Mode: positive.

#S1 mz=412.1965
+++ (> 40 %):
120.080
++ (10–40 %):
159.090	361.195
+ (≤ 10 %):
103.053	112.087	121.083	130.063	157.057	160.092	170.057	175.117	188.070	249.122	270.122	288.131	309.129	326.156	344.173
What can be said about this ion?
By mass alone: 159.090 C10H11N2+, 120.080 C8H10N+, 103.053 C8H7+. Possible markers: 159.090 (tryptophan immonium), 120.080 (phenylalanine immonium). No confident formula. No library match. RT = 234 s

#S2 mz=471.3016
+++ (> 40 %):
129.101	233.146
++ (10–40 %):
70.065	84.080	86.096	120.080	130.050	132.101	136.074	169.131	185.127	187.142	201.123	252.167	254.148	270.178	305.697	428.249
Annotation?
By mass alone: 132.101 C6H14NO2+, 130.050 C5H8NO3+, 120.080 C8H10N+, 86.096 C5H12N+, 84.080 C5H10N+. Possible markers: 86.096 (leucine or isoleucine immonium), 84.080 (lysine or pipecolate immonium). No confident formula. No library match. RT = 217 s

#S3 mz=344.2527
+++ (> 40 %):
86.096 [C5H12N+]	185.164 [C10H21N2O+]
++ (10–40 %):
72.080 [C4H10N+]	110.069	129.102 [C6H13N2O+]	213.157	231.170
+ (≤ 10 %):
84.080 [C5H10N+]	87.098	120.080 [C8H10N+]	132.101 [C6H14NO2+]	141.100	166.061	178.134	186.168	187.171	226.120	252.108
Identity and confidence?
[M+H]+ of C17H33N3O4; a weak lead is Val-Leu-Ile, CCC(C)C(NC(=O)C(CC(C)C)NC(=O)C(N)C(C)C)C(=O)O or something close to it. Confidence 0.51. RT = 199 s.
Chance of each structure for C17H33N3O4 [M+H]+: Val-Ile-Ile, CCC(C)C(NC(=O)C(NC(=O)C(N)C(C)C)C(C)CC)C(=O)O, p=6%; Val-Ile-Leu, CCC(C)C(NC(=O)C(N)C(C)C)C(=O)NC(CC(C)C)C(=O)O, p=4%; Val-Leu-Ile, CCC(C)C(NC(=O)C(CC(C)C)NC(=O)C(N)C(C)C)C(=O)O, p=3%; none of these, p=87%

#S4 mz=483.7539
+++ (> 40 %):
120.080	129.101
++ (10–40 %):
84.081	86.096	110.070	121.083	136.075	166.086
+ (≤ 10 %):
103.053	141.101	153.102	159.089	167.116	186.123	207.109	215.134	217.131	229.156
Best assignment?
By mass alone: 166.086 C9H12NO2+, 153.102 C8H13N2O+, 141.101 C7H13N2O+, 136.075 C8H10NO+, 120.080 C8H10N+, 110.070 C5H8N3+, 103.053 C8H7+, 86.096 C5H12N+, 84.081 C5H10N+. Possible markers: 120.080 (phenylalanine immonium), 84.081 (lysine or pipecolate immonium). No confident formula. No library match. RT = 209 s

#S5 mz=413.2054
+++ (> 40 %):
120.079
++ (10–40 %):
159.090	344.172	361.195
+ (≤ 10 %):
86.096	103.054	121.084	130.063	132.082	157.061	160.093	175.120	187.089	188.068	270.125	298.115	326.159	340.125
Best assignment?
By mass alone: 159.090 C10H11N2+, 103.054 C8H7+, 86.096 C5H12N+. Possible markers: 159.090 (tryptophan immonium). No confident formula. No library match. RT = 234 s

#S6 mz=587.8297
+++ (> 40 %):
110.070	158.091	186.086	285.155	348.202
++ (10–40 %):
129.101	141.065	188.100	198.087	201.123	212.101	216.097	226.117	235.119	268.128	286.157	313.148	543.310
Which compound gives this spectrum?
By mass alone: 141.065 C6H9N2O2+. No confident formula. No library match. RT = 203 s

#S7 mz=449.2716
+++ (> 40 %):
159.090 [C10H11N2+]	170.059 [C11H8NO+]	216.100 [C13H14NO2+]
++ (10–40 %):
86.095 [C5H12N+]	120.080 [C8H10N+]	129.102 [C6H13N2O+]	130.064 [C9H8N+]	132.079 [C9H10N+]	160.094	170.094 [C12H12N+]	197.128	233.163 [C14H21N2O+]	243.131 [C11H19N2O4+]	271.104	288.132 [C15H18N3O3+]
+ (≤ 10 %):
217.103	225.099	299.098
Identity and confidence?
Tentative composition C23H37N4O5+. This scan alone may not settle the call. Confidence 0.73. RT = 215 s

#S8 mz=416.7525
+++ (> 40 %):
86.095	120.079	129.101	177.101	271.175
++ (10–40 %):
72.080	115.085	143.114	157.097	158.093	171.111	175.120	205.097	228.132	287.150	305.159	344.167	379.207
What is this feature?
By mass alone: 129.101 C6H13N2O+, 86.095 C5H12N+, 72.080 C4H10N+. Possible markers: 86.095 (leucine or isoleucine immonium). No confident formula. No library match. RT = 229 s

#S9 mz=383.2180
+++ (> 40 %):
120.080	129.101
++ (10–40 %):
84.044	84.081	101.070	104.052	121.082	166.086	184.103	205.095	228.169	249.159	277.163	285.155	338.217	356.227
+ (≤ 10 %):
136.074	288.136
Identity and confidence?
By mass alone: 129.101 C6H13N2O+, 120.080 C8H10N+, 101.070 C4H9N2O+, 84.081 C5H10N+, 84.044 C4H6NO+. Possible markers: 120.080 (phenylalanine immonium), 84.081 (lysine or pipecolate immonium). No confident formula. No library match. RT = 201 s

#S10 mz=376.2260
+++ (> 40 %):
86.095 [C5H12N+]	104.052 [C4H10NS+]	169.132 [C9H17N2O+]	217.136 [C10H21N2OS+]
++ (10–40 %):
120.079 [C8H10N+]	124.110	141.064 [C6H9N2O2+]	141.100 [C7H13N2O+]	146.120	170.133	172.114 [C9H18NS+]	197.127 [C10H17N2O2+]	201.121 [C9H17N2O3+]	218.139	263.136
+ (≤ 10 %):
136.076	215.136	216.144
What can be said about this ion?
[M+H]+ of C17H33N3O4S; a weak lead is Met-Leu-Leu, CSCCC(N)C(=O)NC(CC(C)C)C(=O)NC(CC(C)C)C(=O)O or something close to it. Confidence 0.52. RT = 201 s

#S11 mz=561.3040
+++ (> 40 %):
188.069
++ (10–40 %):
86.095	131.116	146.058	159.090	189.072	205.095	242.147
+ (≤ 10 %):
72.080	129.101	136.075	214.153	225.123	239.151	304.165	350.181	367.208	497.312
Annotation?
By mass alone: 86.095 C5H12N+, 72.080 C4H10N+. No confident formula. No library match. RT = 214 s

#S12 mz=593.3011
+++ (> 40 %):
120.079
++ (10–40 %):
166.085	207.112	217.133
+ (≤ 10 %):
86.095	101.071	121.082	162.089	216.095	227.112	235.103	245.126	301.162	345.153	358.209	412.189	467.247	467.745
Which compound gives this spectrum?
By mass alone: 120.079 C8H10N+, 101.071 C4H9N2O+, 86.095 C5H12N+. Possible markers: 120.079 (phenylalanine immonium). No confident formula. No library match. RT = 229 s

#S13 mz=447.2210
+++ (> 40 %):
130.063 [C9H8N+]	159.090 [C10H11N2+]	170.059 [C11H8NO+]
++ (10–40 %):
86.096 [C5H12N+]	132.079 [C9H10N+]	160.094	187.085 [C11H11N2O+]	197.127 [C10H17N2O2+]	216.100 [C13H14NO2+]	243.131 [C11H19N2O4+]	288.132 [C15H18N3O3+]
+ (≤ 10 %):
132.102	144.079 [C10H10N+]	170.093	171.062	225.103	271.107 [C15H15N2O3+]	299.101 [C16H15N2O4+]
Identity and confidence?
Ion C22H31N4O6+, likely [M+H]+ of C22H30N4O6; structure open. Likely class: Polypeptides. Confidence 0.99. RT = 216 s.
Chance of each structure for C22H30N4O6 [M+H]+: CC(C)CC(NC(=O)C(CCC(=O)O)NC(=O)C(N)Cc1c[nH]c2ccccc12)C(=O)O, p=13%; CCC(C)C(NC(=O)C(CCC(=O)O)NC(=O)C(N)Cc1c[nH]c2ccccc12)C(=O)O, p=7%; none of these, p=80%

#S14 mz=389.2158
+++ (> 40 %):
159.090 [C10H11N2+]	170.059 [C11H8NO+]
++ (10–40 %):
86.096 [C5H12N+]	130.064 [C9H8N+]	132.079 [C9H10N+]	158.095 [C11H12N+]
+ (≤ 10 %):
120.080	132.101 [C6H14NO2+]	142.062	146.116 [C7H16NO2+]	160.092	171.061	185.105 [C12H13N2+]	199.177	213.100 [C13H13N2O+]	215.137 [C10H19N2O3+]	230.127 [C13H16N3O+]	241.094
What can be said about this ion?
[M+H]+ of C20H28N4O4; a weak lead is CC(C)CC(NC(=O)C(C)NC(=O)C(N)Cc1c[nH]c2ccccc12)C(=O)O or something close to it. Confidence 0.52. RT = 215 s.
Chance of each structure for C20H28N4O4 [M+H]+: CC(C)CC(NC(=O)C(C)NC(=O)C(N)Cc1c[nH]c2ccccc12)C(=O)O, p=15%; CCC(C)C(NC(=O)C(C)NC(=O)C(N)Cc1c[nH]c2ccccc12)C(=O)O, p=8%; none of these, p=77%

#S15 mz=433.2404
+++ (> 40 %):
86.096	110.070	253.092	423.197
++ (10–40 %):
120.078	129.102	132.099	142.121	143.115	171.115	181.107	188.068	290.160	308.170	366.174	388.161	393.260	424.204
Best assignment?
By mass alone: 171.115 C13H15+, 129.102 C6H13N2O+, 110.070 C5H8N3+, 86.096 C5H12N+. Possible markers: 110.070 (histidine immonium), 86.096 (leucine or isoleucine immonium). No confident formula. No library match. RT = 198 s

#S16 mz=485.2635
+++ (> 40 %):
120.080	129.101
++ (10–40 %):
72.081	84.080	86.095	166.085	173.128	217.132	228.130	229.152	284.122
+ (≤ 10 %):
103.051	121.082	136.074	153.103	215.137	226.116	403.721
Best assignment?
By mass alone: 120.080 C8H10N+, 86.095 C5H12N+, 84.080 C5H10N+, 72.081 C4H10N+. Possible markers: 120.080 (phenylalanine immonium). No confident formula. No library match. RT = 208 s

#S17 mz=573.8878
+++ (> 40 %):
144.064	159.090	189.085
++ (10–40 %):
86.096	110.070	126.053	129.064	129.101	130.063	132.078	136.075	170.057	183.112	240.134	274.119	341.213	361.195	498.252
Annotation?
By mass alone: 159.090 C10H11N2+, 144.064 C6H10NO3+, 136.075 C8H10NO+, 130.063 C9H8N+, 110.070 C5H8N3+, 86.096 C5H12N+. Possible markers: 159.090 (tryptophan immonium), 136.075 (tyrosine immonium), 130.063 (indole methylene). No confident formula. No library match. RT = 209 s

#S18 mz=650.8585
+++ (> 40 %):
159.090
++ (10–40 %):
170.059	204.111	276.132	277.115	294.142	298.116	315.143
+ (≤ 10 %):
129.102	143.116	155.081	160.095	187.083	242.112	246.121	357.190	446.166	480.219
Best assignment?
By mass alone: 159.090 C10H11N2+, 155.081 C7H11N2O2+, 129.102 C6H13N2O+. Possible markers: 159.090 (tryptophan immonium). No confident formula. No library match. RT = 230 s

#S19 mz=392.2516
+++ (> 40 %):
120.080 [C8H10N+]
++ (10–40 %):
86.096 [C5H12N+]	233.164 [C14H21N2O+]
+ (≤ 10 %):
103.054	121.085	132.099	234.165	245.182
What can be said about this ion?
[M+H]+ of C21H33N3O4; a weak lead is Phe-Leu-Ile, CCC(C)C(NC(=O)C(CC(C)C)NC(=O)C(N)Cc1ccccc1)C(=O)O or something close to it. Likely class: Polypeptides. Confidence 0.53. RT = 229 s

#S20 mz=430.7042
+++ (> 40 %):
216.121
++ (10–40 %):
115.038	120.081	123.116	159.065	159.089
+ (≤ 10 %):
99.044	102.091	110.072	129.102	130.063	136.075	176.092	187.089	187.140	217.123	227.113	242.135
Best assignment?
By mass alone: 136.075 C8H10NO+, 130.063 C9H8N+, 129.102 C6H13N2O+, 123.116 C9H15+, 115.038 C5H7O3+, 99.044 C5H7O2+. No confident formula. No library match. RT = 206 s

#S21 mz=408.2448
+++ (> 40 %):
120.080 [C8H10N+]
++ (10–40 %):
86.096 [C5H12N+]	110.071 [C5H8N3+]	129.103	136.075 [C8H10NO+]	165.102	243.133 [C11H19N2O4+]
+ (≤ 10 %):
84.080 [C5H10N+]	101.072	121.083	131.045	188.070 [C11H10NO2+]	197.127 [C10H17N2O2+]	233.167	242.081	242.147 [C11H20N3O3+]
Identity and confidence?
[M+H]+ of C21H33N3O5; a weak lead is Neurotensin 11-13, CCC(C)C(NC(=O)C(N)Cc1ccc(O)cc1)C(=O)NC(CC(C)C)C(=O)O or something close to it. This scan alone may not settle the call. Confidence 0.51. RT = 204 s.
Chance of each structure for C21H33N3O5 [M+H]+: Tyr-Leu-Leu, CC(C)CC(NC(=O)C(CC(C)C)NC(=O)C(N)Cc1ccc(O)cc1)C(=O)O, p=13%; Neurotensin 11-13, CCC(C)C(NC(=O)C(N)Cc1ccc(O)cc1)C(=O)NC(CC(C)C)C(=O)O, p=4%; Tyr-Leu-Ile, CCC(C)C(NC(=O)C(CC(C)C)NC(=O)C(N)Cc1ccc(O)cc1)C(=O)O, p=3%; none of these, p=80%

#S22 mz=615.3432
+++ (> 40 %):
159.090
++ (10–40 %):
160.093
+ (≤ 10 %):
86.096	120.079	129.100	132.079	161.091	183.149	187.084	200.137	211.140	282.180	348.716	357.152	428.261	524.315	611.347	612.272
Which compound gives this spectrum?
By mass alone: 161.091 C6H13N2O3+, 159.090 C10H11N2+. Possible markers: 159.090 (tryptophan immonium). No confident formula. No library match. RT = 230 s

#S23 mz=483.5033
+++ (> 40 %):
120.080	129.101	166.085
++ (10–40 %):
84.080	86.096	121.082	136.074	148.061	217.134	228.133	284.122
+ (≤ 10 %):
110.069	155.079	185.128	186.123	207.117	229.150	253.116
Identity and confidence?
By mass alone: 120.080 C8H10N+, 86.096 C5H12N+, 84.080 C5H10N+. Possible markers: 120.080 (phenylalanine immonium), 84.080 (lysine or pipecolate immonium). No confident formula. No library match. RT = 207 s

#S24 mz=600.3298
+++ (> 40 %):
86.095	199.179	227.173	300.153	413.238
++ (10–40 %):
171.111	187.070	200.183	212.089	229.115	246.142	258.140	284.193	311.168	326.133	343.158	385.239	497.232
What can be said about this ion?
By mass alone: 86.095 C5H12N+. Possible markers: 86.095 (leucine or isoleucine immonium). No confident formula. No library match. RT = 234 s

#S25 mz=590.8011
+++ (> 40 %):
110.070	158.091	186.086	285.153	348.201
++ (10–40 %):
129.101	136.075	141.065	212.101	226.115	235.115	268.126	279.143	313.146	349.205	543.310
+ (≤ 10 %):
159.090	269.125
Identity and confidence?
By mass alone: 159.090 C10H11N2+, 158.091 C6H12N3O2+, 141.065 C6H9N2O2+, 136.075 C8H10NO+, 110.070 C5H8N3+. Possible markers: 110.070 (histidine immonium). No confident formula. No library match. RT = 203 s

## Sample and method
Sample origin: Mus musculus
Mass spectrometer: impact
Preparation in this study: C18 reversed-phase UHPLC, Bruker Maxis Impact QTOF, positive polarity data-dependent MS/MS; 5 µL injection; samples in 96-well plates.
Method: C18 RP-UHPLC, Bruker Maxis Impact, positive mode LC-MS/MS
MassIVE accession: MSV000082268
